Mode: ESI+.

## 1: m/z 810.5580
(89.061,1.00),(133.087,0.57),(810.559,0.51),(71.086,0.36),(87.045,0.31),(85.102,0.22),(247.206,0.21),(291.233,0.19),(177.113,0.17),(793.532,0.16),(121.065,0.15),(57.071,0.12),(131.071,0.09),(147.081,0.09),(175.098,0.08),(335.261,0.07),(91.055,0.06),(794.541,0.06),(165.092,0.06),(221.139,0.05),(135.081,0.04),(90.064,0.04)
Tentatively CCCCCCCCCc1ccc(OCCOCCOCCOCCOCCOCCOCCOCCOCCOCCOCCOCCOCCO)cc1 or a related isomer (C41H76O14, [M+NH4]+). Retention time: 183 s.
Fragment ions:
- 57.071: C4H9+
- 71.086: C5H11+
- 85.102: C6H13+
- 87.045: C4H7O2+
- 89.061: C4H9O2+
- 91.055: C7H7+
- 121.065: C8H9O+
- 131.071: C6H11O3+
- 133.087: C6H13O3+
- 135.081: C9H11O+
- 147.081: C10H11O+
- 165.092: C10H13O2+
- 175.098: C8H15O4+
- 177.113: C8H17O4+
- 221.139: C10H21O5+
- 247.206: C17H27O+
- 291.233: C19H31O2+
- 335.261: C21H35O3+
- 793.532: C41H77O14+
- 810.559: C41H80NO14+ (precursor)
Candidates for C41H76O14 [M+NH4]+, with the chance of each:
- CCCCCCCCCc1ccc(OCCOCCOCCOCCOCCOCCOCCOCCOCCOCCOCCOCCOCCO)cc1 0.23
- CCCCCCC(C)(C)c1ccc(OCCOCCOCCOCCOCCOCCOCCOCCOCCOCCOCCOCCOCCO)cc1 0.05
- CCC(C)CCC(CC)c1ccc(OCCOCCOCCOCCOCCOCCOCCOCCOCCOCCOCCOCCOCCO)cc1 0.05
- CCCCCC(C)(CC)c1ccc(OCCOCCOCCOCCOCCOCCOCCOCCOCCOCCOCCOCCOCCO)cc1 0.03
- other 0.64

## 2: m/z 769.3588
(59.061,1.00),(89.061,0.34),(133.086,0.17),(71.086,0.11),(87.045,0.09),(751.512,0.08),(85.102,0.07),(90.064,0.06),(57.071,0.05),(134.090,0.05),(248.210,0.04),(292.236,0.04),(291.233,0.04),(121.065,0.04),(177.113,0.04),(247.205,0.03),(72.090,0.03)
By mass alone: 89.061 C4H9O2+, 87.045 C4H7O2+, 85.102 C6H13+, 71.086 C5H11+, 59.061 C2H7N2+, 57.071 C4H9+. Retention time: 184 s.

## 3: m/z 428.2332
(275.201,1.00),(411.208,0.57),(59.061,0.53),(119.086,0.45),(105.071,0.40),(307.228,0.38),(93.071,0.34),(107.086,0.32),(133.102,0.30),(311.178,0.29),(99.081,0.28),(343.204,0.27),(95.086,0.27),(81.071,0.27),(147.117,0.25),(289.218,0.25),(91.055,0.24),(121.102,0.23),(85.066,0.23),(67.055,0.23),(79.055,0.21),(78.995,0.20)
Neutral losses: NH3 to 411.208. Ranked ion formulas (unconfirmed): C27H30N3O2+ 0.80. Under C27H30N3O2+: assigned ions: 411.208 C27H27N2O2+, 311.178 C19H23N2O2+, 147.117 C11H15+, 133.102 C10H13+, 121.102 C9H13+, 119.086 C9H11+, 107.086 C8H11+, 105.071 C8H9+, 99.081 C6H11O+, 95.086 C7H11+, 93.071 C7H9+, 91.055 C7H7+, 85.066 C5H9O+, 81.071 C6H9+, 79.055 C6H7+, 67.055 C5H7+, 59.061 C2H7N2+. Retention time: 184 s.

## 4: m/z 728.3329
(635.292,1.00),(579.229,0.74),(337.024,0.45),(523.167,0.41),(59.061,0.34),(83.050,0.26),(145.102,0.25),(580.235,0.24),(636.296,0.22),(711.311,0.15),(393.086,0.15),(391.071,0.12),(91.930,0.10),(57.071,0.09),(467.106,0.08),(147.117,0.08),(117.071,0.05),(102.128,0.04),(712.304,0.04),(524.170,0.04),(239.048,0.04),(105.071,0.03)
Neutral losses: NH3 to 711.311. By mass alone: 59.061 C2H7N2+, 57.071 C4H9+. Retention time: 184 s.

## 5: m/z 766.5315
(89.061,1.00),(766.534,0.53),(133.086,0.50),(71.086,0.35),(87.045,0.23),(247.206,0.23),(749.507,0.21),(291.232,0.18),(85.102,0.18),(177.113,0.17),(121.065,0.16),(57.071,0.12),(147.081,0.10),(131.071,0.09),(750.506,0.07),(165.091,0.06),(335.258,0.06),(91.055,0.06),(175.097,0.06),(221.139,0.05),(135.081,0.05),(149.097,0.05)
Tentatively CCCCCCCCCc1ccc(OCCOCCOCCOCCOCCOCCOCCOCCOCCOCCOCCOCCO)cc1 or a related isomer (C39H72O13, [M+NH4]+). Retention time: 185 s.
Fragment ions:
- 57.071: C4H9+
- 71.086: C5H11+
- 85.102: C6H13+
- 87.045: C4H7O2+
- 89.061: C4H9O2+
- 91.055: C7H7+
- 121.065: C8H9O+
- 131.071: C6H11O3+
- 133.086: C6H13O3+
- 135.081: C9H11O+
- 147.081: C10H11O+
- 149.097: C10H13O+
- 165.091: C10H13O2+
- 175.097: C8H15O4+
- 177.113: C8H17O4+
- 221.139: C10H21O5+
- 247.206: C17H27O+
- 291.232: C19H31O2+
- 335.258: C21H35O3+
- 749.507: C39H73O13+
- 750.506: C38H72NO13+
- 766.534: C39H76NO13+ (precursor)
Candidates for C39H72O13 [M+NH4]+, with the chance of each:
- CCCCCCCCCc1ccc(OCCOCCOCCOCCOCCOCCOCCOCCOCCOCCOCCOCCO)cc1 0.33
- CCCCCCC(C)(C)c1ccc(OCCOCCOCCOCCOCCOCCOCCOCCOCCOCCOCCOCCO)cc1 0.04
- other 0.63

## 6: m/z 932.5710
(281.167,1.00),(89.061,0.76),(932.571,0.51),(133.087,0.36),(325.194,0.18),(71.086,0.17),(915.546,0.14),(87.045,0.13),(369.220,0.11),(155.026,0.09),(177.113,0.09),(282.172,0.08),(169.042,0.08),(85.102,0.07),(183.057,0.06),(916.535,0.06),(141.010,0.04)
Neutral losses: NH3 to 915.546. By mass alone: 89.061 C4H9O2+, 87.045 C4H7O2+, 85.102 C6H13+, 71.086 C5H11+. Retention time: 186 s.

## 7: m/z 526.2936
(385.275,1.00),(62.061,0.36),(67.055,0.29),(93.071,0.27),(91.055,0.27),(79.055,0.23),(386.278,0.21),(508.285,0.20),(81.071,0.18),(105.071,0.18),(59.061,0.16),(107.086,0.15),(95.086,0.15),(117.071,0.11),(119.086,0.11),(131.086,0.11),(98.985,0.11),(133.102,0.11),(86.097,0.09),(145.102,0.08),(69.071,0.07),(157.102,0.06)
Ion formula C27H45NO7P+; adduct and structure open. Retention time: 186 s.
Fragment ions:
- 62.061: C2H8NO+
- 67.055: C5H7+
- 69.071: C5H9+
- 79.055: C6H7+
- 81.071: C6H9+
- 86.097: C5H12N+
- 91.055: C7H7+
- 93.071: C7H9+
- 95.086: C7H11+
- 98.985: H4O4P+
- 105.071: C8H9+
- 107.086: C8H11+
- 117.071: C9H9+
- 119.086: C9H11+
- 131.086: C10H11+
- 133.102: C10H13+
- 145.102: C11H13+
- 157.102: C12H13+
- 508.285: C27H43NO6P+

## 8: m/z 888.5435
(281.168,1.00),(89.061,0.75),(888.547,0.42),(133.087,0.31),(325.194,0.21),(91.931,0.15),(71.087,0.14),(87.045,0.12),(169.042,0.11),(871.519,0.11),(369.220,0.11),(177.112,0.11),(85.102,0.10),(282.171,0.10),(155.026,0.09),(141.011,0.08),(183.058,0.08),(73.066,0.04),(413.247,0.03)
Neutral losses: NH3 to 871.519. By mass alone: 89.061 C4H9O2+, 87.045 C4H7O2+, 85.102 C6H13+, 71.087 C5H11+. Retention time: 186 s.

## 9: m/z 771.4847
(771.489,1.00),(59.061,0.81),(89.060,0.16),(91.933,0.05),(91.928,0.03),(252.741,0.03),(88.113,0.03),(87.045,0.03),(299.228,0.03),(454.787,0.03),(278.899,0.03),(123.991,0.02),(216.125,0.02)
Best ion formula, uncertain: C39H72NaO13+. Another ion of the same compound would help confirm this. Retention time: 187 s.

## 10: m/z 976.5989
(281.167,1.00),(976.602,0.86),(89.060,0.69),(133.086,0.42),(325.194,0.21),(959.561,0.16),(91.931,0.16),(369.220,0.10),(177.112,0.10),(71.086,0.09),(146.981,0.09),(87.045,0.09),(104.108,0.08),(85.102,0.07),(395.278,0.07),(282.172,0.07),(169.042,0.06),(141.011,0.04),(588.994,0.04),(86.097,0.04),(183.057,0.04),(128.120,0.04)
By mass alone: 104.108 C5H14NO+, 89.060 C4H9O2+, 87.045 C4H7O2+, 85.102 C6H13+, 71.086 C5H11+. Retention time: 187 s.

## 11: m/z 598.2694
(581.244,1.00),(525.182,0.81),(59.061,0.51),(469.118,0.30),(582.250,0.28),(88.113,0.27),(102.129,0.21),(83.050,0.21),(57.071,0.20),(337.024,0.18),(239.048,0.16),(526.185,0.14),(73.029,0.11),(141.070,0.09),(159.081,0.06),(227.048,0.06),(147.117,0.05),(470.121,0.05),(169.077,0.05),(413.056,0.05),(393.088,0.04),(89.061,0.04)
Best ion formula, uncertain: C29H46NO8P2+. Retention time: 187 s.
Fragment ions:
- 57.071: C4H9+
- 73.029: C3H5O2+
- 83.050: C5H7O+
- 141.070: C11H9+
- 147.117: C11H15+
- 159.081: C11H11O+
- 227.048: C10H12O4P+
- 337.024: C11H15O8P2+
- 393.088: C15H23O8P2+
- 413.056: C17H19O8P2+
- 469.118: C21H27O8P2+
- 525.182: C25H35O8P2+
- 581.244: C29H43O8P2+

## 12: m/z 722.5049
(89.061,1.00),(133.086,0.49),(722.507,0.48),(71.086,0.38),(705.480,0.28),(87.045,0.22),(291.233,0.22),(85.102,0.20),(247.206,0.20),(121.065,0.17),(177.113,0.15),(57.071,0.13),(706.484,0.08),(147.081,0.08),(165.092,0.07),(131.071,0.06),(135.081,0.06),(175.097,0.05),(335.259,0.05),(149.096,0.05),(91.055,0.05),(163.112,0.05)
Tentatively CCCCCCCCCc1ccc(OCCOCCOCCOCCOCCOCCOCCOCCOCCOCCOCCO)cc1 or a related isomer (C37H68O12, [M+NH4]+). Class: Phenol ethers. Retention time: 187 s.
Fragment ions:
- 57.071: C4H9+
- 71.086: C5H11+
- 85.102: C6H13+
- 87.045: C4H7O2+
- 89.061: C4H9O2+
- 91.055: C7H7+
- 121.065: C8H9O+
- 131.071: C6H11O3+
- 133.086: C6H13O3+
- 135.081: C9H11O+
- 147.081: C10H11O+
- 149.096: C10H13O+
- 163.112: C11H15O+
- 165.092: C10H13O2+
- 175.097: C8H15O4+
- 177.113: C8H17O4+
- 247.206: C17H27O+
- 291.233: C19H31O2+
- 335.259: C21H35O3+
- 705.480: C37H69O12+
- 722.507: C37H72NO12+ (precursor)
Candidates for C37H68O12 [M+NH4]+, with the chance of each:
- CCCCCCCCCc1ccc(OCCOCCOCCOCCOCCOCCOCCOCCOCCOCCOCCO)cc1 0.37
- CCCCCCC(C)(C)c1ccc(OCCOCCOCCOCCOCCOCCOCCOCCOCCOCCOCCO)cc1 0.11
- CCC(C)CCC(CC)c1ccc(OCCOCCOCCOCCOCCOCCOCCOCCOCCOCCOCCO)cc1 0.06
- other 0.46

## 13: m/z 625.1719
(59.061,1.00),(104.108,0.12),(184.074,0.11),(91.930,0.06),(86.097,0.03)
By mass alone: 104.108 C5H14NO+, 59.061 C2H7N2+. Retention time: 188 s.

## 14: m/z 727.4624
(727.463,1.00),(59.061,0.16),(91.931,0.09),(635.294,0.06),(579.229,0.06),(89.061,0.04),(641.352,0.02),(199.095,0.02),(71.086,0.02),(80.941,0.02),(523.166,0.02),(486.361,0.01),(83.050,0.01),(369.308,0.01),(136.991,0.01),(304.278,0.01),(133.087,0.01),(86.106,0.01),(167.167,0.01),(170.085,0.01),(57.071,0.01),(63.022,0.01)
Ion formula C37H68NaO12+; adduct and structure open. Another ion of the same compound would help confirm this. Retention time: 188 s.

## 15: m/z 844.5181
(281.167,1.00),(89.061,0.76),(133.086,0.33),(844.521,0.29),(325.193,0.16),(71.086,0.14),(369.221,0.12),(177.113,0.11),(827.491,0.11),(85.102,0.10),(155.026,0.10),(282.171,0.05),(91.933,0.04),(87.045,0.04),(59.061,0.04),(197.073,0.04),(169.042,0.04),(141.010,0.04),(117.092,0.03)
Neutral losses: NH3 to 827.491. By mass alone: 89.061 C4H9O2+, 85.102 C6H13+, 71.086 C5H11+. Retention time: 188 s.

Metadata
Species: Homo sapiens
Instrument: Q-Exactive
Preparation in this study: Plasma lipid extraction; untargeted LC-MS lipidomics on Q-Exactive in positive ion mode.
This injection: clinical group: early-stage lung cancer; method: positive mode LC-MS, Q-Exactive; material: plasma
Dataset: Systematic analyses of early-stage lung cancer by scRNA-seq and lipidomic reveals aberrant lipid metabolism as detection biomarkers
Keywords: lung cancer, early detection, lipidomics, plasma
